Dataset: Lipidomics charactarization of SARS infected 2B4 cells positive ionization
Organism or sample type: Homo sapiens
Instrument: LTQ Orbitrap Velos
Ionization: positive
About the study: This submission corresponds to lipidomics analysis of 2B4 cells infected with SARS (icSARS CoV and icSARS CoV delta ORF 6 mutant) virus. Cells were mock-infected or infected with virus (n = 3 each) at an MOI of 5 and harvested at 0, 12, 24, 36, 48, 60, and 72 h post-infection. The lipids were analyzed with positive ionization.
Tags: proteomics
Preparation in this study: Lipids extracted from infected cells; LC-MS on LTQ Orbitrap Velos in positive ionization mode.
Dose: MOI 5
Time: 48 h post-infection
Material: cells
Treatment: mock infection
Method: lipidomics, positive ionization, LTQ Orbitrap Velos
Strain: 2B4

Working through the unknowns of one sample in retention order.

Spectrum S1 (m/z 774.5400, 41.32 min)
STRONG, over 50%: 390.305 | MEDIUM, 10 to 50%: 385.290 [C29H37+]; 756.603 | WEAK, up to 10%: 184.033; 633.570
What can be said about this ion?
Composition C45H77NO7P+; not identified further. A better scan would help confirm this.

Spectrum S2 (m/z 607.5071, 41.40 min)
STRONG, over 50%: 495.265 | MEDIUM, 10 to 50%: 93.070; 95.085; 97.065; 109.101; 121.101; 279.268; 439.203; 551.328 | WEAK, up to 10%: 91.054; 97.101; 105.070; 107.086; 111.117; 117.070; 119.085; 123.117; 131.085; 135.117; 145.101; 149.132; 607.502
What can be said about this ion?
Fragments with one fitting formula: 135.117 C10H15+, 131.085 C10H11+, 123.117 C9H15+, 121.101 C9H13+, 109.101 C8H13+, 107.086 C8H11+, 97.101 C7H13+, 97.065 C6H9O+, 95.085 C7H11+, 93.070 C7H9+, 91.054 C7H7+. Formula: undetermined. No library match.

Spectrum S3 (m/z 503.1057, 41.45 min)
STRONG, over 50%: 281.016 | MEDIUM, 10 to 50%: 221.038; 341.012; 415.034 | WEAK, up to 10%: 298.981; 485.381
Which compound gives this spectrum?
Likely siloxane background ion.

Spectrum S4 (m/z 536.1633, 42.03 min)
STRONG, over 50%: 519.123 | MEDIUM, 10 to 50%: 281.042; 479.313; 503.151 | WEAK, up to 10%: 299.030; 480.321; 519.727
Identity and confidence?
Likely siloxane background ion. A better scan would help confirm this.

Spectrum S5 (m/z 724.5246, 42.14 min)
STRONG, over 50%: 364.251 | MEDIUM, 10 to 50%: 361.254 [C26H33O+]; 706.554 | WEAK, up to 10%: 583.530
Annotation?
Composition C41H75NO7P+; not identified further. A better scan would help confirm this.

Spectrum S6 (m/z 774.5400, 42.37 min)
STRONG, over 50%: 390.264 [C23H36NO4+] | MEDIUM, 10 to 50%: 385.240 [C27H31NO+•]; 756.576 | WEAK, up to 10%: 184.012; 633.549
Annotation?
Composition C45H77NO7P+; not identified further. A better scan would help confirm this.

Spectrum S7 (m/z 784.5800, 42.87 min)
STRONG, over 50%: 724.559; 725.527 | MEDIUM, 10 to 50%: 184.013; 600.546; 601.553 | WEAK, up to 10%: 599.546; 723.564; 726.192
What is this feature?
Tentative composition C44H83NO8P+. A better scan would help confirm this.

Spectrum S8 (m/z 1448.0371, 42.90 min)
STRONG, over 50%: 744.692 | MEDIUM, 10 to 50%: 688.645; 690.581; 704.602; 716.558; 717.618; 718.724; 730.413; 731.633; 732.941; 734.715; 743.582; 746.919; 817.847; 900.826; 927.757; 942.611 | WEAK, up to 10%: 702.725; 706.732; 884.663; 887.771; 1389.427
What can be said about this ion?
Tentative composition C82H149N2O14P2+. This ion alone may not settle the call. Some main peaks are unassigned, so the spectrum may be mixed.

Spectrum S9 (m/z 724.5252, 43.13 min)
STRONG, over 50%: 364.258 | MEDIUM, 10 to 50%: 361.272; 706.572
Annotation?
Composition C41H75NO7P+; not identified further. A better scan would help confirm this.

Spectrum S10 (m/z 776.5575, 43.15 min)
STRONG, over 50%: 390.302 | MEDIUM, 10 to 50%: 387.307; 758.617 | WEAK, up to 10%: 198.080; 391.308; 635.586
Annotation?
Composition C45H79NO7P+; not identified further. A better scan would help confirm this.

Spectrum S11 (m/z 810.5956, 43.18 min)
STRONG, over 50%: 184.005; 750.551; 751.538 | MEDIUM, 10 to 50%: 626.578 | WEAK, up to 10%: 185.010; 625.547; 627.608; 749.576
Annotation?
Tentative composition C46H85NO8P+. A better scan would help confirm this. Some main peaks are unassigned, so the spectrum may be mixed.

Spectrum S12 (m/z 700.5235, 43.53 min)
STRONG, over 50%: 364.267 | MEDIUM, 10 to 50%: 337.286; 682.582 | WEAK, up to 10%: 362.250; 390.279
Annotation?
Composition C39H75NO7P+; not identified further. A better scan would help confirm this.

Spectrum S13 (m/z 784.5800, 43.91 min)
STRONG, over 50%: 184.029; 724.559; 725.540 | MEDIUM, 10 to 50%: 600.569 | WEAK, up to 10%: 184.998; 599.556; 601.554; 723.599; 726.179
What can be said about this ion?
Tentative composition C44H83NO8P+. A better scan would help confirm this.

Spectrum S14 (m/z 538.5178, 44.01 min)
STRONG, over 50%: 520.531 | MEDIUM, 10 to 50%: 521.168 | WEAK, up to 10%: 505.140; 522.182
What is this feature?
Composition C34H68NO3+; not identified further. A better scan would help confirm this. Some main peaks are unassigned, so the spectrum may be mixed.

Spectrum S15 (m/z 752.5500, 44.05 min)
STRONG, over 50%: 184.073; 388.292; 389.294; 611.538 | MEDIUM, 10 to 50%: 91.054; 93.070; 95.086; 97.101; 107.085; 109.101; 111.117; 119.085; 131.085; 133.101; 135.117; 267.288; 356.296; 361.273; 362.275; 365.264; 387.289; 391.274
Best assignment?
Fragments with one fitting formula: 135.117 C10H15+, 133.101 C10H13+, 119.085 C9H11+, 111.117 C8H15+, 109.101 C8H13+, 107.085 C8H11+, 97.101 C7H13+, 95.086 C7H11+, 93.070 C7H9+, 91.054 C7H7+. Formula: undetermined. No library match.

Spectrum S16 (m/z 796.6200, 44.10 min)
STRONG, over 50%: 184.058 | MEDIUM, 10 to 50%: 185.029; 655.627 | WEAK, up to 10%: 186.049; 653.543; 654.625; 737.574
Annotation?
Tentative composition C46H87NO7P+.

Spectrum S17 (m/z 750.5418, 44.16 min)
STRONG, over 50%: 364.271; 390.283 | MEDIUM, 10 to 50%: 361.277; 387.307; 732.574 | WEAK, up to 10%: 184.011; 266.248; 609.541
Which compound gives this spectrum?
Tentative composition C43H77NO7P+. A better scan would help confirm this.

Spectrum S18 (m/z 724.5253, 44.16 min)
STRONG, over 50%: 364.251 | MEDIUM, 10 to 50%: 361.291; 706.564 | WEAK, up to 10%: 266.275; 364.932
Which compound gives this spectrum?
Tentative composition C41H75NO7P+.

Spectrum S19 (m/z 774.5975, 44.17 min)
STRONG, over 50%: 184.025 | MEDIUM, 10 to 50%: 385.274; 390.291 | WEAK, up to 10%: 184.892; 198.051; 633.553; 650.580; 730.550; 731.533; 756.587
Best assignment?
Tentative composition C43H85NO8P+. A better scan would help confirm this.

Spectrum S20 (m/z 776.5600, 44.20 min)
STRONG, over 50%: 390.280 [C27H36NO+] | MEDIUM, 10 to 50%: 184.019; 387.286; 758.592 | WEAK, up to 10%: 185.008; 416.289; 591.600; 635.582
What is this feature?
Tentative composition C45H79NO7P+. A better scan would help confirm this.

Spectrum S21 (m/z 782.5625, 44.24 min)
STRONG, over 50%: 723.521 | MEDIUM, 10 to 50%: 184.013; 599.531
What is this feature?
Tentative composition C42H82NNaO8P+. A better scan would help confirm this.

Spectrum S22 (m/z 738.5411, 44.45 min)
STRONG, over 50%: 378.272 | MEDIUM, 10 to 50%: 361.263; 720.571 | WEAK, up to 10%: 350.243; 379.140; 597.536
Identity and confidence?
Composition C42H77NO7P+; not identified further. Some main peaks are unassigned, so the spectrum may be mixed.
